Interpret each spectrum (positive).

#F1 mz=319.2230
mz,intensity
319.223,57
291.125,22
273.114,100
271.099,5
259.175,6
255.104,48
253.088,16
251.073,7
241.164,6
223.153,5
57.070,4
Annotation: Composition C18H32NaO3+; not identified further. This scan alone may not settle the call. Some main peaks are unassigned, so the spectrum may be mixed.

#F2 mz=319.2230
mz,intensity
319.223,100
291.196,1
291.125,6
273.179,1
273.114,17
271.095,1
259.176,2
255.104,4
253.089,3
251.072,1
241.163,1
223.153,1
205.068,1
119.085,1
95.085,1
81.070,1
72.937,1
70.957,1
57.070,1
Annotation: Composition C18H32NaO3+; not identified further. This scan alone may not settle the call.

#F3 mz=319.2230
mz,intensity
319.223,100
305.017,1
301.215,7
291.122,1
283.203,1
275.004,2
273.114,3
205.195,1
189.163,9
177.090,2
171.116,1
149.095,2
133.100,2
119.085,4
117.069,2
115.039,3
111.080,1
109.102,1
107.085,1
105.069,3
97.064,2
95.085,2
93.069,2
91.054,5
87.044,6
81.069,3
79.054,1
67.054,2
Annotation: Tentative composition C18H32NaO3+. This scan alone may not settle the call. Estimated probability 0.90.
Assigned peaks: 67.054: C5H7+; 79.054: C6H7+; 81.069: C6H9+; 87.044: C4H7O2+; 91.054: C7H7+; 93.069: C7H9+; 95.085: C7H11+; 105.069: C8H9+; 107.085: C8H11+; 109.102: C8H13+; 111.080: C7H11O+; 115.039: C5H7O3+; 117.069: C9H9+; 119.085: C9H11+; 133.100: C10H13+; 171.116: C13H15+; 189.163: C14H21+; 205.195: C15H25+; 319.223: C18H32NaO3+ precursor

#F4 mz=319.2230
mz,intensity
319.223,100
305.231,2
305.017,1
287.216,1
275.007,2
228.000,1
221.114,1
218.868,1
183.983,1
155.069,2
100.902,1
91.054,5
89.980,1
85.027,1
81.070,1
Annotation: Composition C18H32NaO3+; not identified further. This scan alone may not settle the call.

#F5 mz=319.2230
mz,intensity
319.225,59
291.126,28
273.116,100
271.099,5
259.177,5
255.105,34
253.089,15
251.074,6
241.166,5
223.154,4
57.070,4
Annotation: Composition C18H32NaO3+; not identified further. This scan alone may not settle the call. Some main peaks are unassigned, so the spectrum may be mixed.

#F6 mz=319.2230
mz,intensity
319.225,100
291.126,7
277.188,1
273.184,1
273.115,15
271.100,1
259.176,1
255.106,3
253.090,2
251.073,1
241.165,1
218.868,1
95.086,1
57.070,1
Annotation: Composition C18H32NaO3+; not identified further. This scan alone may not settle the call.

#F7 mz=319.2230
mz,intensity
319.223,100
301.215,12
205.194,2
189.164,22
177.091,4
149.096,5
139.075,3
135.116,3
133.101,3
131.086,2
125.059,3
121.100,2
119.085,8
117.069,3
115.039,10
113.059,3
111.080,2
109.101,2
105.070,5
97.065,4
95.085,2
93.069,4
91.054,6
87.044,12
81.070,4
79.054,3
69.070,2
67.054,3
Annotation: Tentative composition C18H32NaO3+. This scan alone may not settle the call. Estimated probability 0.90.
Assigned peaks: 67.054: C5H7+; 69.070: C5H9+; 79.054: C6H7+; 81.070: C6H9+; 87.044: C4H7O2+; 91.054: C7H7+; 93.069: C7H9+; 95.085: C7H11+; 97.065: C6H9O+; 105.070: C8H9+; 109.101: C8H13+; 111.080: C7H11O+; 113.059: C6H9O2+; 115.039: C5H7O3+; 119.085: C9H11+; 125.059: C7H9O2+; 131.086: C10H11+; 133.101: C10H13+; 135.116: C10H15+; 139.075: C8H11O2+; 149.096: C10H13O+; 189.164: C14H21+; 301.215: C18H30NaO2+; 319.223: C18H32NaO3+ precursor

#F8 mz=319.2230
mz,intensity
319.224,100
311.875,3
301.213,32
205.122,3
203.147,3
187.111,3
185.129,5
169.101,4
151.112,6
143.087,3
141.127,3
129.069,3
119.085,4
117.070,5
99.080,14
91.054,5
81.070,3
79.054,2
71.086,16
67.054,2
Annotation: Composition C18H32NaO3+; not identified further. This scan alone may not settle the call. Estimated probability 0.90.
Assigned peaks: 67.054: C5H7+; 71.086: C5H11+; 79.054: C6H7+; 81.070: C6H9+; 91.054: C7H7+; 99.080: C6H11O+; 117.070: C9H9+; 119.085: C9H11+; 129.069: C10H9+; 141.127: C9H17O+; 151.112: C10H15O+; 301.213: C18H30NaO2+; 319.224: C18H32NaO3+ precursor

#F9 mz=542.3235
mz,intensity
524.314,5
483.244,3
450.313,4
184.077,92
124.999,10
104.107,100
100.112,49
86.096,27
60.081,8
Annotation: Likely the lipid LPC 20:5 (C28H48NO7P, [M+H]+). Estimated probability 0.79.
Assigned peaks: 60.081: C3H10N+; 86.096: C5H12N+; 100.112: C6H14N+; 104.107: C5H14NO+; 124.999: C2H6O4P+; 450.313: C26H45NO3P+; 524.314: C28H47NO6P+

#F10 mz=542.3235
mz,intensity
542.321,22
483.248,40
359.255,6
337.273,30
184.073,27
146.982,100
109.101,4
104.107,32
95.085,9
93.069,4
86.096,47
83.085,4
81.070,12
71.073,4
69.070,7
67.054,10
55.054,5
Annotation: Ion C26H50NNaO7P+, likely [M+Na]+ of C26H50NO7P; structure open. Class: Glycerophospholipids. Estimated probability 0.88.
Assigned peaks: 55.054: C4H7+; 67.054: C5H7+; 69.070: C5H9+; 81.070: C6H9+; 83.085: C6H11+; 86.096: C5H12N+; 95.085: C7H11+; 104.107: C5H14NO+; 109.101: C8H13+; 146.982: C2H5NaO4P+; 337.273: C21H37O3+; 359.255: C21H36NaO3+; 483.248: C23H41NaO7P+; 542.321: C26H50NNaO7P+ precursor

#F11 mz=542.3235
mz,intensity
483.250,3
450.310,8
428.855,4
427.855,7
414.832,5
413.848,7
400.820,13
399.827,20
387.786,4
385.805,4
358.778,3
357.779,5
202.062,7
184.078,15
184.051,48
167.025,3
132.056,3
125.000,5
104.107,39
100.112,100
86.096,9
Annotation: Tentative composition C28H49NO7P+. Class: Glycerophospholipids. Estimated probability 0.56.
Assigned peaks: 86.096: C5H12N+; 100.112: C6H14N+; 104.107: C5H14NO+; 125.000: C2H6O4P+; 202.062: C8H13NO3P+

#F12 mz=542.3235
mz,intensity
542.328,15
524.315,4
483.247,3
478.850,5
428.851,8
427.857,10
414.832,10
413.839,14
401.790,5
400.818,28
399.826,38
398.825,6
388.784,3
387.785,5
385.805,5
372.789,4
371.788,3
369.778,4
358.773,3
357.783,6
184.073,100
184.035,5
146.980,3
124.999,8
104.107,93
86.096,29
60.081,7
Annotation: Tentatively the lipid LPC 20:5 (C28H48NO7P, [M+H]+). Estimated probability 0.56.
Assigned peaks: 60.081: C3H10N+; 86.096: C5H12N+; 104.107: C5H14NO+; 184.073: C5H15NO4P+; 542.328: C28H49NO7P+ precursor

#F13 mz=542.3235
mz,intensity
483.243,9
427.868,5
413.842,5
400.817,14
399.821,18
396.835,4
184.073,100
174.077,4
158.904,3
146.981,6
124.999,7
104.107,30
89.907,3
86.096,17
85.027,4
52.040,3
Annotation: Composition C26H50NNaO7P+; not identified further. Class: Glycerophospholipids. This scan alone may not settle the call. Estimated probability 0.95.
Assigned peaks: 86.096: C5H12N+; 104.107: C5H14NO+

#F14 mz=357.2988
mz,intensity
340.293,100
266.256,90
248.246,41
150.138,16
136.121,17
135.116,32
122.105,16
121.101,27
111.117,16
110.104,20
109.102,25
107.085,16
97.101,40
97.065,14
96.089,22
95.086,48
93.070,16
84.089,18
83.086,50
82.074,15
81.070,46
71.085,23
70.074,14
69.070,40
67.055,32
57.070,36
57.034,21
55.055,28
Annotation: Composition C21H41O4+; not identified further. Class: Glycerolipids. Estimated probability 1.00.
Assigned peaks: 55.055: C4H7+; 57.034: C3H5O+; 57.070: C4H9+; 67.055: C5H7+; 69.070: C5H9+; 71.085: C5H11+; 81.070: C6H9+; 83.086: C6H11+; 93.070: C7H9+; 95.086: C7H11+; 97.065: C6H9O+; 97.101: C7H13+; 107.085: C8H11+; 109.102: C8H13+; 111.117: C8H15+; 121.101: C9H13+; 135.116: C10H15+

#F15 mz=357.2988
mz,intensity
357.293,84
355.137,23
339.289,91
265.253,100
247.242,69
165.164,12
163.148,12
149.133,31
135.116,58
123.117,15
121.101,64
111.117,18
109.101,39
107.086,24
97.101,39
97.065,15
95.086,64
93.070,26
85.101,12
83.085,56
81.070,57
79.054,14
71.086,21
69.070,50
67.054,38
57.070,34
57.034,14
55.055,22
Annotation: Ion C21H41O4+, likely [M+H]+ of C21H40O4; structure open. Estimated probability 0.96.
Assigned peaks: 55.055: C4H7+; 57.034: C3H5O+; 57.070: C4H9+; 67.054: C5H7+; 69.070: C5H9+; 71.086: C5H11+; 79.054: C6H7+; 81.070: C6H9+; 83.085: C6H11+; 85.101: C6H13+; 93.070: C7H9+; 95.086: C7H11+; 97.065: C6H9O+; 97.101: C7H13+; 107.086: C8H11+; 109.101: C8H13+; 111.117: C8H15+; 121.101: C9H13+; 123.117: C9H15+; 135.116: C10H15+; 149.133: C11H17+; 163.148: C12H19+; 165.164: C12H21+; 247.242: C18H31+; 265.253: C18H33O+; 339.289: C21H39O3+
